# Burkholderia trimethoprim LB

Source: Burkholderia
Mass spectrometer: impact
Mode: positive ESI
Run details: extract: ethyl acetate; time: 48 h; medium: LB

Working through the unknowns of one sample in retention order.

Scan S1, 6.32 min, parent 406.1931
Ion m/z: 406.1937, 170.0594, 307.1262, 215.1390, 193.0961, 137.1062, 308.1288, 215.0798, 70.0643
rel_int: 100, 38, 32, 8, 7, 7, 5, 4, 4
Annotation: Best ion formula, uncertain: C18H29N3NaO6+. This scan alone may not settle the call.
Peak formulas, by exact mass: m/z 70.0643 C4H8N+; m/z 137.1062 C8H13N2+; m/z 170.0594 C11H8NO+; m/z 215.0798 C12H11N2O2+; m/z 406.1937 C18H29N3NaO6+ precursor

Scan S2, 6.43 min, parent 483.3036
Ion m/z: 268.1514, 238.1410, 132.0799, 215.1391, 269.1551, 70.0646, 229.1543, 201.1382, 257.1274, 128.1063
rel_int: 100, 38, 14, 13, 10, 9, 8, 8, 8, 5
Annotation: Low-mass fragments fit 132.0799 C9H10N+, 70.0646 C4H8N+. Ranked ion formulas (unconfirmed): C25H43N2O7+ (92% of fragment height). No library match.

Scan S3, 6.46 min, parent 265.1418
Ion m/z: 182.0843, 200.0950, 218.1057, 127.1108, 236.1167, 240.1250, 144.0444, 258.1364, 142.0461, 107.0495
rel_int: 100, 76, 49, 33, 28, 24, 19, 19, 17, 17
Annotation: Low-mass fragments fit 107.0495 C7H7O+. Formula: undetermined. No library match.
